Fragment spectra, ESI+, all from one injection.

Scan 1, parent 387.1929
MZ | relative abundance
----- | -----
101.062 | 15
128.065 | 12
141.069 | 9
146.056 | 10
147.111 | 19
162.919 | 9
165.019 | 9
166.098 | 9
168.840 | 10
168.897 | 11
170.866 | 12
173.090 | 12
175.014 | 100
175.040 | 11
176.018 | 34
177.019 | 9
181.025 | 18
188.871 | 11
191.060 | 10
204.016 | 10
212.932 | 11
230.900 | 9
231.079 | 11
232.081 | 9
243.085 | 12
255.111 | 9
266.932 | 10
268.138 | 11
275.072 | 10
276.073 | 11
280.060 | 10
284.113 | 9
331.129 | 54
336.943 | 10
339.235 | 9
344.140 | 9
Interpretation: Best ion formula, uncertain: C21H27N2O5+. A better scan would help confirm this. It comes off at 7.7 min.
Assigned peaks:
  141.069 C11H9+
  165.019 C8H5O4+
  181.025 C7H5N2O4+
  191.060 C13H7N2+ (loss of C8H20O5)
  255.111 C15H15N2O2+ (loss of C6H12O3)
  331.129 C17H19N2O5+ (loss of C4H8)

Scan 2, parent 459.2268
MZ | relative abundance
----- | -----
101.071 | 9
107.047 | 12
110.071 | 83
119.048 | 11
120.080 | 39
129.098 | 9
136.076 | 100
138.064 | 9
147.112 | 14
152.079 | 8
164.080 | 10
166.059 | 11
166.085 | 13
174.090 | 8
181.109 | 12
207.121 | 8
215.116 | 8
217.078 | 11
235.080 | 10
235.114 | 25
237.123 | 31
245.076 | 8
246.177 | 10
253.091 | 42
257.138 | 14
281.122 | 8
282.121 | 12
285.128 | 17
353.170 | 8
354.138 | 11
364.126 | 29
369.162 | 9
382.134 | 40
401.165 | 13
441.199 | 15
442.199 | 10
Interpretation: Low-mass fragments fit 147.112 C6H15N2O2+, 120.080 C8H10N+, 101.071 C4H9N2O+. Often a marker: 120.080 (phenylalanine immonium); isomers are possible. Ranked ion formulas (unconfirmed): C20H35N4O6S+ (score 0.19, explains 80%). It comes off at 4.2 min.

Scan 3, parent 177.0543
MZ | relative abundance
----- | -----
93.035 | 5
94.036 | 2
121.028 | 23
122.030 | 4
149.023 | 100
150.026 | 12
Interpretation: [M+H-H2O]+ of C10H10O4; a weak lead is Monoethyl phthalate, CCOC(=O)c1ccccc1C(=O)O or something close to it. It comes off at 6.7 min.
Assigned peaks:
  93.035 C6H5O+ (loss of C4H4O2)
  121.028 C7H5O2+ (loss of C3H4O)
  149.023 C8H5O3+ (loss of C2H4)
Ranked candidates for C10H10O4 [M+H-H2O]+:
  Monoethyl phthalate, CCOC(=O)c1ccccc1C(=O)O (0.34)
  none of these (0.66)

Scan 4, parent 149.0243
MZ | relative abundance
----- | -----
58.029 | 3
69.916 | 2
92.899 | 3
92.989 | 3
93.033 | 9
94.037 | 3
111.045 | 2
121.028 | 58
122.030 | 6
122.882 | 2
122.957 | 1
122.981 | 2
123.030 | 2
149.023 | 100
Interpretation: Best ion formula, uncertain: C8H5O3+. A better scan would help confirm this. It comes off at 6.7 min.
Assigned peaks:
  93.033 C6H5O+ (loss of C2O2)
  121.028 C7H5O2+ (loss of CO)
  149.023 C8H5O3+ precursor

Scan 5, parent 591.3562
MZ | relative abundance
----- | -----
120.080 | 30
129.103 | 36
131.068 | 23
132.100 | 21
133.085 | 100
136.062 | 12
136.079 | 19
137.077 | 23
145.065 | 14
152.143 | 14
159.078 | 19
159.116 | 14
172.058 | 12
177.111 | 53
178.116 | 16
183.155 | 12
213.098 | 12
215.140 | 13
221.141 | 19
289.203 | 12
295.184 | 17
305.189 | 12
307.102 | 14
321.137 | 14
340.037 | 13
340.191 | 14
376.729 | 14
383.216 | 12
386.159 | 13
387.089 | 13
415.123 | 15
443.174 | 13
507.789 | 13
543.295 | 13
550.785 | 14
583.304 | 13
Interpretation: Low-mass fragments fit 152.143 C10H18N+, 129.103 C6H13N2O+, 120.080 C8H10N+. Often a marker: 120.080 (phenylalanine immonium); isomers are possible. It comes off at 3.9 min.

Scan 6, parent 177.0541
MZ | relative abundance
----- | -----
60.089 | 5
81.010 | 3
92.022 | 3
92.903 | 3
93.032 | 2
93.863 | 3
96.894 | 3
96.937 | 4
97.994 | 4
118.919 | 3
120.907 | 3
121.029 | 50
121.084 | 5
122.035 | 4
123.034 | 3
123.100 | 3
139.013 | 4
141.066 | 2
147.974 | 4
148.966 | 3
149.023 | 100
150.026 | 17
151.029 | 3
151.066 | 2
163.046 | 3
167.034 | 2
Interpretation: Composition C10H9O3+; not identified further. A better scan would help confirm this. It comes off at 7.2 min.
Assigned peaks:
  121.029 C7H5O2+ (loss of C3H4O)
  149.023 C8H5O3+ (loss of C2H4)
Ranked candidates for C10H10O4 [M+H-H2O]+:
  Monoethyl phthalate, CCOC(=O)c1ccccc1C(=O)O (0.32)
  none of these (0.68)

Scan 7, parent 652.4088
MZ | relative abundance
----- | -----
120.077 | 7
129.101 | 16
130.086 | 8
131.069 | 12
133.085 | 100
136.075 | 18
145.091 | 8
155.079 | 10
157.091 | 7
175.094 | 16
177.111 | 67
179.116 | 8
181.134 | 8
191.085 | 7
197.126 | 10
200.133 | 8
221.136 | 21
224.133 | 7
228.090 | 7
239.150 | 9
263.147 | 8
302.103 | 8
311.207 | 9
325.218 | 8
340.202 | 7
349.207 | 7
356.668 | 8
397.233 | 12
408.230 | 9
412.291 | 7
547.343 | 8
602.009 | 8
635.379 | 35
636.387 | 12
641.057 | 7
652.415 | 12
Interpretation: Likely HO-PEG14-OH, OCCOCCOCCOCCOCCOCCOCCOCCOCCOCCOCCOCCOCCOCCO (C28H58O15, [M+NH4]+). It comes off at 4.0 min.
Assigned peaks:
  131.069 C6H11O3+
  133.085 C6H13O3+ (*CCOCCOCCO)
  177.111 C8H17O4+ (*CCOCCOCCOCCO)
  191.085 C15H11+
  263.147 C12H23O6+
  302.103 C16H16NO5+
  311.207 C14H31O7+ (*CCOCCOCCOCCOCCOCCOCCO)
  325.218 C22H29O2+
  412.291 C19H42NO8+
  635.379 C28H59O15+ (loss of NH3)
  652.415 C28H62NO15+ precursor
Ranked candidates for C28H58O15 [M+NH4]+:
  HO-PEG14-OH, OCCOCCOCCOCCOCCOCCOCCOCCOCCOCCOCCOCCOCCOCCO (0.85)
  none of these (0.15)

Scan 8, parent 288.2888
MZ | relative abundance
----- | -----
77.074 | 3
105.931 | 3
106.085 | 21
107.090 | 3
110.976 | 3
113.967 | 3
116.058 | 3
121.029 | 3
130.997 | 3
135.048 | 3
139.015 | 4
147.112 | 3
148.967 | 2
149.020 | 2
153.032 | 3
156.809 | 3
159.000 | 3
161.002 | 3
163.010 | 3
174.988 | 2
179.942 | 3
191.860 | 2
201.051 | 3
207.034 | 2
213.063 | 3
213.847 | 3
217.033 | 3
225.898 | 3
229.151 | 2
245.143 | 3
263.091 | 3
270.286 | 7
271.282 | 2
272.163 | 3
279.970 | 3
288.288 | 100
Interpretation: Best ion formula, uncertain: C17H38NO2+. It comes off at 7.3 min.

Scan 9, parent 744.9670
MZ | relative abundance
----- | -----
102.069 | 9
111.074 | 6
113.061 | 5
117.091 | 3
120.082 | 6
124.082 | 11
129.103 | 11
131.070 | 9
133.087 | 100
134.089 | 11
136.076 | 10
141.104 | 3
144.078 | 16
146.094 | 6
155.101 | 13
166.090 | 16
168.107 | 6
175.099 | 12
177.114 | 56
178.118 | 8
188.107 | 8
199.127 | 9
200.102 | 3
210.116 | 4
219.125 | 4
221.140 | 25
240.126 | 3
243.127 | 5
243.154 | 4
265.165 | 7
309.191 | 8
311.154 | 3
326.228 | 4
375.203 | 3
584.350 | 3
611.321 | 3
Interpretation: Low-mass fragments fit 136.076 C8H10NO+, 129.103 C6H13N2O+. It comes off at 5.3 min.

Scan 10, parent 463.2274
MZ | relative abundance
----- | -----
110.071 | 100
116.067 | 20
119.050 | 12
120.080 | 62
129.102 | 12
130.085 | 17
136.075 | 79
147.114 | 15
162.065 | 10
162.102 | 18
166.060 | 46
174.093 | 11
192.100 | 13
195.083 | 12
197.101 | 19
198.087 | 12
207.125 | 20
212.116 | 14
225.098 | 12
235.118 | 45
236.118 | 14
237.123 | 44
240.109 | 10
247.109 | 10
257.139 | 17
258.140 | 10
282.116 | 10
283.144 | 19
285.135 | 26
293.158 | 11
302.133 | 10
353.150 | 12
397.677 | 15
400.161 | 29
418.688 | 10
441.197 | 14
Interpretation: Ranked ion formulas (unconfirmed): C20H35N2O10+ (score 0.23, explains 82%). It comes off at 4.3 min.

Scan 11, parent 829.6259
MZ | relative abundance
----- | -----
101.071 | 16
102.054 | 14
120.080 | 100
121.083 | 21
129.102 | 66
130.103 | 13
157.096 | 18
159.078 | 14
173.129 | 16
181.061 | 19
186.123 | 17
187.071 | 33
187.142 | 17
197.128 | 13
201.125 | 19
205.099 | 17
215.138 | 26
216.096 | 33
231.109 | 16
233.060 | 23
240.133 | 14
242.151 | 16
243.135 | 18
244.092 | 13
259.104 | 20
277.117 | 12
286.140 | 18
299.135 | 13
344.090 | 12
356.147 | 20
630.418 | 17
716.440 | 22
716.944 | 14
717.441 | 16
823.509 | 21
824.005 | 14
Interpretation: Low-mass fragments fit 120.080 C8H10N+, 102.054 C4H8NO2+, 101.071 C4H9N2O+. Often a marker: 120.080 (phenylalanine immonium); isomers are possible. It comes off at 6.7 min.

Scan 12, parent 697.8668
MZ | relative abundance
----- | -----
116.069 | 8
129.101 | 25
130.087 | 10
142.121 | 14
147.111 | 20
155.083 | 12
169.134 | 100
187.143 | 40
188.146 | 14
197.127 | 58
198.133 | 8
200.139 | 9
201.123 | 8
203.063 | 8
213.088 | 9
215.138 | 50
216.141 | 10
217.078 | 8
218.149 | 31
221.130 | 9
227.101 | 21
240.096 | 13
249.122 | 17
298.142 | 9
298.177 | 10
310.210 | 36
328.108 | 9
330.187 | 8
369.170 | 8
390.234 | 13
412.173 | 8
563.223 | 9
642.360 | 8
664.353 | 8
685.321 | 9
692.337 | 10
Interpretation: Low-mass fragments fit 147.111 C6H15N2O2+, 116.069 C5H10NO2+. It comes off at 4.2 min.

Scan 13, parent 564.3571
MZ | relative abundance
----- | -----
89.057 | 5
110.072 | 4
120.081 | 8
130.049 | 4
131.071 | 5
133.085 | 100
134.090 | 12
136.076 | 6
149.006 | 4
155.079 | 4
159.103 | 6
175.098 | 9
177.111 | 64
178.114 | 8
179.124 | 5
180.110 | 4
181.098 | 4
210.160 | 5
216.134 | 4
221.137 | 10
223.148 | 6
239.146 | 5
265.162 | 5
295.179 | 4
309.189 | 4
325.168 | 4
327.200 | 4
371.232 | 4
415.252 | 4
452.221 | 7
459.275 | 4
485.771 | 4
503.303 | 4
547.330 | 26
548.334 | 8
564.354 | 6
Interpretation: Likely dodecaethylene glycol, OCCOCCOCCOCCOCCOCCOCCOCCOCCOCCOCCOCCO (C24H50O13, [M+NH4]+). Class: Organooxygen compounds. It comes off at 3.8 min.
Assigned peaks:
  131.071 C6H11O3+
  133.085 C6H13O3+ (*CCOCCOCCO)
  177.111 C8H17O4+ (*CCOCCOCCOCCO)
  221.137 C10H21O5+ (*CCOCCOCCOCCOCCO)
  223.148 C17H19+
  239.146 C10H23O6+ (*OCCOCCOCCOCCOCCO)
  265.162 C12H25O6+ (*CCOCCOCCOCCOCCOCCO)
  309.189 C14H29O7+ (*CCOCCOCCOCCOCCOCCOCCO)
  327.200 C14H31O8+ (*OCCOCCOCCOCCOCCOCCOCCO)
  547.330 C24H51O13+ (loss of NH3)
  564.354 C24H54NO13+ precursor
Ranked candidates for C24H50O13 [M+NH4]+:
  dodecaethylene glycol, OCCOCCOCCOCCOCCOCCOCCOCCOCCOCCOCCOCCO (0.78)
  none of these (0.22)

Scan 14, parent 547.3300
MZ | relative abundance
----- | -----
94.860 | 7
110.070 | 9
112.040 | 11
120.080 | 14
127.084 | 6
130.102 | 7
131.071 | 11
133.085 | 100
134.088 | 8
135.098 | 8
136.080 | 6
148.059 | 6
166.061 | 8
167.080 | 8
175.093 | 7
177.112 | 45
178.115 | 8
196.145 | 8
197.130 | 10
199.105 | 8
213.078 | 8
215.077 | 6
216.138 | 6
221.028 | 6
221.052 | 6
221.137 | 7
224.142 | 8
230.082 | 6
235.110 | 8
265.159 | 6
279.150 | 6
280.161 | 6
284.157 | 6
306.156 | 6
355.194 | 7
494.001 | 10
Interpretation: Low-mass fragments fit 120.080 C8H10N+, 112.040 C5H6NO2+. It comes off at 3.8 min.

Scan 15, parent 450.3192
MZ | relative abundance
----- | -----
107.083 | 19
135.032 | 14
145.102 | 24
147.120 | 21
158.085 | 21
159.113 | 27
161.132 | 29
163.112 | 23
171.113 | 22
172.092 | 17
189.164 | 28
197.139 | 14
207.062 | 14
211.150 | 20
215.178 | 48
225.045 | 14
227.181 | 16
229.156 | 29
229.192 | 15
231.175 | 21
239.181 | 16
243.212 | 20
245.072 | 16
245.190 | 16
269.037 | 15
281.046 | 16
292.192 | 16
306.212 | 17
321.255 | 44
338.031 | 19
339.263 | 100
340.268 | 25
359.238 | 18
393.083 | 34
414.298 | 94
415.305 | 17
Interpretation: Composition C26H44NO5+; not identified further. Class: Steroids and steroid derivatives. It comes off at 7.1 min.
Assigned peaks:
  145.102 C11H13+
  161.132 C12H17+
  163.112 C11H15O+
  189.164 C14H21+
  215.178 C16H23+
  227.181 C17H23+
  229.156 C16H21O+
  231.175 C16H23O+
  239.181 C18H23+
  243.212 C18H27+
  245.190 C17H25O+
  292.192 C17H26NO3+ (loss of C9H18O2)
  321.255 C24H33+ (loss of C2H11NO5)
  414.298 C26H40NO3+ (loss of 2 H2O)

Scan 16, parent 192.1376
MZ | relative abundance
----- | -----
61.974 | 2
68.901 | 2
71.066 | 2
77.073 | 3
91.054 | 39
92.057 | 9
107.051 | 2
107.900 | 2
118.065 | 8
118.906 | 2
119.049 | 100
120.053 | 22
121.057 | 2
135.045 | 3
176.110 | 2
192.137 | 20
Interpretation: Composition C12H18NO+; not identified further. Class: Benzene and substituted derivatives. A better scan would help confirm this. It comes off at 6.0 min.
Assigned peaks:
  91.054 C7H7+ (loss of C5H11NO)
  118.065 C8H8N+ (loss of C4H10O)
  119.049 C8H7O+ (loss of C4H11N)
  192.137 C12H18NO+ precursor

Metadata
Species: Homo sapiens
Mass spectrometer: maXis
Run details: method: aqueous extract, maXis; material: gastrointestinal mucosal biopsy or stool
Dataset: Human dataset
Repository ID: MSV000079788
